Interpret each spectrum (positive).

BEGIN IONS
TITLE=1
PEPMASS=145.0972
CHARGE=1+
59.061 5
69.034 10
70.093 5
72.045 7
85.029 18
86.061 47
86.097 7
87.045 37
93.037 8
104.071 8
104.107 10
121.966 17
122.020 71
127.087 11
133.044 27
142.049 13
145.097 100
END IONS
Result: Likely formula C6H12N2O2 ([M+H]+, ion C6H13N2O2+). RT = 3.3 min

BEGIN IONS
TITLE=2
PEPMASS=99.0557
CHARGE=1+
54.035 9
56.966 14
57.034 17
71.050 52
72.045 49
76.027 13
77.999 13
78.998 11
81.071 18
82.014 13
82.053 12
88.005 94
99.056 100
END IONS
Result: Ion formula C4H7N2O+; adduct and structure open. A better scan would help confirm this. RT = 3.3 min

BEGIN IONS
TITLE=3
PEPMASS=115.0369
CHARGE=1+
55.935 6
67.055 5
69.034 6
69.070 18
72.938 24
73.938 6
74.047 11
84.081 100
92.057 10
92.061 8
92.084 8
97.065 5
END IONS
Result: Unknown. RT = 3.3 min

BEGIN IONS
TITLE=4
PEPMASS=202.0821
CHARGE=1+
61.040 14
72.081 8 C4H10N+ (loss of C3H2N2O4)
83.061 16 C4H7N2+ (loss of C3H5NO4)
86.097 6 C5H12N+ (loss of C2N2O4)
96.016 6
97.040 29 C4H5N2O+ (loss of C3H7NO3)
98.061 15 C5H8NO+ (loss of C2H4N2O3)
109.040 22 C5H5N2O+ (loss of C2H7NO3)
110.024 5 C5H4NO2+ (loss of C2H8N2O2)
113.071 16 C5H9N2O+ (loss of C2H3NO3)
116.071 11 C5H10NO2+ (loss of C2H2N2O2)
124.051 11 C5H6N3O+ (loss of C2H6O3)
126.066 53 C5H8N3O+ (loss of C2H4O3)
127.051 100 C5H7N2O2+ (loss of C2H5NO2)
128.951 8
129.066 60 C5H9N2O2+ (loss of C2H3NO2)
130.008 6
132.970 6
133.035 5
139.050 7 C6H7N2O2+ (loss of CH5NO2)
142.031 6
142.050 18 C6H8NO3+ (loss of CH4N2O)
148.018 5
155.975 6
156.036 10
156.077 24 C6H10N3O2+ (loss of CH2O2)
156.974 6
158.961 7
159.076 15 C6H11N2O3+ (loss of HNCO)
161.030 37
170.056 48 C6H8N3O3+ (loss of CH4O)
175.119 27
178.977 10
184.072 6 C7H10N3O3+ (loss of H2O)
193.878 6
202.082 20 precursor
END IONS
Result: Likely formula C7H11N3O4 ([M+H]+, ion C7H12N3O4+). Estimated probability 0.75. RT = 3.3 min

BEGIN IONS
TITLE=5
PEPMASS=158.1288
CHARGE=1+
58.029 3
59.061 2
72.081 4
78.998 2
97.008 3
100.076 100 C5H10NO+ (loss of C2H6N2)
106.992 11
111.969 6
112.028 3
112.059 3
117.103 4
125.003 13
141.102 5 C7H13N2O+ (loss of NH3)
158.129 52 precursor
END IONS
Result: Likely formula C7H15N3O ([M+H]+, ion C7H16N3O+). Estimated probability 0.78. RT = 3.3 min

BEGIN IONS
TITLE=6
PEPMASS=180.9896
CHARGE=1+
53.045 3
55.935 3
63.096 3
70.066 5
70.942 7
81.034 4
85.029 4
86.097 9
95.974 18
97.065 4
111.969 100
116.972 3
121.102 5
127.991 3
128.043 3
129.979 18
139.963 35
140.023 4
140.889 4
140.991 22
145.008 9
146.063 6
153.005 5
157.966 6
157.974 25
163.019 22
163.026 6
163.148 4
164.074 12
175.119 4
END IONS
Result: Reads as inorganic or metal-containing ion. A better scan would help confirm this. Estimated probability 0.78. RT = 3.3 min

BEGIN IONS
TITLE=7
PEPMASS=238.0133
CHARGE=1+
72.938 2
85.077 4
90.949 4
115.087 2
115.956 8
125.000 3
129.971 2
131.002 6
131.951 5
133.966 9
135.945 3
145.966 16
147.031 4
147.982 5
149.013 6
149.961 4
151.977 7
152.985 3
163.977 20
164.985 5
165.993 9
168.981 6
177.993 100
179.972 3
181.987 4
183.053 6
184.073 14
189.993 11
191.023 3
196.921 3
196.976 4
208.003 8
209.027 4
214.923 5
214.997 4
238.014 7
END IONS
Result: Reads as inorganic or metal-containing ion. Estimated probability 0.80. RT = 3.3 min

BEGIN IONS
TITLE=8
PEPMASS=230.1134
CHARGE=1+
50.914 6
69.898 5
70.066 38 C4H8N+ (loss of C5H8N2O4)
72.081 16 C4H10N+ (loss of C5H6N2O4)
87.056 18 C3H7N2O+ (loss of C6H9NO3)
116.071 27 C5H10NO2+ (loss of C4H6N2O2)
127.087 30 C6H11N2O+ (loss of C3H5NO3)
141.128 5
149.028 5
155.082 15 C7H11N2O2+ (loss of C2H5NO2)
171.076 43 C7H11N2O3+ (loss of C2H5NO)
173.092 25 C7H13N2O3+ (loss of C2H3NO)
188.139 16
195.077 56 C9H11N2O3+ (loss of H2O + NH3)
196.061 100
197.090 5
203.939 5
209.091 5
211.927 6
211.943 6
212.103 6 C9H14N3O3+ (loss of H2O)
213.087 51 C9H13N2O4+ (loss of NH3)
224.874 5
230.114 13 precursor
END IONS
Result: Likely formula C9H15N3O4 ([M+H]+, ion C9H16N3O4+). Estimated probability 0.95. RT = 3.3 min.
Chance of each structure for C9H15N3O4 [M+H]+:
asparagylproline, NC(=O)CC(N)C(=O)N1CCCC1C(=O)O: 58%
none of these: 42%

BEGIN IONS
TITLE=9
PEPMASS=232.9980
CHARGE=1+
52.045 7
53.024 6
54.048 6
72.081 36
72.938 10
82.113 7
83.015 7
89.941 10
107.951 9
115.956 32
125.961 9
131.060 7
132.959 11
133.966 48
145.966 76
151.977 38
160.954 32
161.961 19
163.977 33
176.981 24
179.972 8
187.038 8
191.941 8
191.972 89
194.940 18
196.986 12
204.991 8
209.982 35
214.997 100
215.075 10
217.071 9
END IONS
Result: Reads as inorganic or metal-containing ion. Estimated probability 0.80. RT = 3.3 min

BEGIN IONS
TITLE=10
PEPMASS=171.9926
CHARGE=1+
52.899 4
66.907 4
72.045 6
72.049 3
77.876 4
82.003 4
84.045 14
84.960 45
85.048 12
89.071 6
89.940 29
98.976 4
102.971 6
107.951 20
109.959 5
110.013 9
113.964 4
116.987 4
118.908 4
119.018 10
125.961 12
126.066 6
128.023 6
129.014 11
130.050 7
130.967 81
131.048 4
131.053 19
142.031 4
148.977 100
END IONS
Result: Reads as inorganic or metal-containing ion. Estimated probability 0.80. RT = 3.3 min

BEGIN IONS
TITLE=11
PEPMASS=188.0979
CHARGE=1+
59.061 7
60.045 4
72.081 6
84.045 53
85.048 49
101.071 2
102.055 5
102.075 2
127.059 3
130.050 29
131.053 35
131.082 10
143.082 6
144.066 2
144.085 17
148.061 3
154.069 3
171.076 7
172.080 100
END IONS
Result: By mass alone: 59.061 C2H7N2+. RT = 3.3 min

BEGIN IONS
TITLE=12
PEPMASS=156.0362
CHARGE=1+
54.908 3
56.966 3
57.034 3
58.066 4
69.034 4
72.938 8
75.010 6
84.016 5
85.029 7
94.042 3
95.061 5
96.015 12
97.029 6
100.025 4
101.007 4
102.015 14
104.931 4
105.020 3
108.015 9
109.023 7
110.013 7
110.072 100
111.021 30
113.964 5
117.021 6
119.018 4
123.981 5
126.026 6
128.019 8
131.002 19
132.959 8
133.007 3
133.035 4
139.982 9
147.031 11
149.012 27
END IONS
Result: Mass differences fit C2H4O2 to 96.015. By mass alone: 95.061 C5H7N2+. RT = 3.3 min

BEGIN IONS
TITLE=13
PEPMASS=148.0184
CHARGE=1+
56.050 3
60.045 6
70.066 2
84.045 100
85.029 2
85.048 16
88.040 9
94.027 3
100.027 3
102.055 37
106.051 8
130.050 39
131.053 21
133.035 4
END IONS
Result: By mass alone: 88.040 C3H6NO2+, 84.045 C4H6NO+, 60.045 C2H6NO+. Possible markers: 84.045 (glutamate or glutamine fragment). RT = 3.3 min

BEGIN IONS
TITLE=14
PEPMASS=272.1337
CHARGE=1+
53.006 6
55.058 5
57.034 19 C3H5O+
58.925 5
61.029 23 C2H5O2+
69.034 10 C4H5O+
70.066 9
73.029 9 C3H5O2+ (loss of C6H17NO6)
75.045 28 C3H7O2+ (loss of C6H15NO6)
85.029 60 C4H5O2+ (loss of C5H17NO6)
86.097 9
91.040 70 C3H7O3+ (loss of C6H15NO5)
93.055 100 C3H9O3+ (loss of C6H13NO5)
97.029 22 C5H5O2+ (loss of C4H17NO6)
127.039 29 C6H7O3+ (loss of C3H15NO5)
145.050 59 C6H9O4+ (loss of C3H13NO4)
163.060 82 C6H11O5+ (loss of C3H11NO3)
175.118 17
184.073 7
207.153 6
218.966 8
255.107 11
END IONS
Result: Tentatively 2-(alpha-galactosyl)glycerol, OCC(CO)OC1OC(CO)C(O)C(O)C1O or a related isomer (C9H18O8, [M+NH4]+). Estimated probability 0.52. RT = 3.3 min.
Chance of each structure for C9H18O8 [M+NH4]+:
2-(alpha-galactosyl)glycerol, OCC(CO)OC1OC(CO)C(O)C(O)C1O: 52%
OCC(O)COC1OC(CO)C(O)C(O)C1O: 19%
none of these: 29%

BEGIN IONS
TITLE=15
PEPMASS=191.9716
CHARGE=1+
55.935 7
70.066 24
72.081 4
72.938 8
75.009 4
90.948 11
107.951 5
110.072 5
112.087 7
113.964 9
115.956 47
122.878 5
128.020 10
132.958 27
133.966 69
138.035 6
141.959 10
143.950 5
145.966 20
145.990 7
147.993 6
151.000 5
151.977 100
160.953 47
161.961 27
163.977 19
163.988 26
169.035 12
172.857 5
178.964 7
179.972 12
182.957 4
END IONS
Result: Reads as inorganic or metal-containing ion. Estimated probability 0.80. RT = 3.3 min

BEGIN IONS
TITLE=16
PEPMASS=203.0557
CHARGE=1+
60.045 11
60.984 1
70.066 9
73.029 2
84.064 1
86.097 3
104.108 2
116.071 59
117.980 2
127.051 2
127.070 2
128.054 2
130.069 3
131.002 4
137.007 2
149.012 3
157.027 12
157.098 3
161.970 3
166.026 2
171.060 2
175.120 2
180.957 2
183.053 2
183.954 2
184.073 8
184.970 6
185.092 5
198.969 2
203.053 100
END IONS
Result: By mass alone: 60.045 C2H6NO+. RT = 3.3 min

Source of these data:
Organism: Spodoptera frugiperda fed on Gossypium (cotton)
Acquired on: Q Exactive
Preparation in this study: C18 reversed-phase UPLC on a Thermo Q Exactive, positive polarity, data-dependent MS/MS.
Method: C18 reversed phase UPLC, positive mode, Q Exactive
Material: larval midgut content
Study: Massive Cotton pos gutcontent faeces
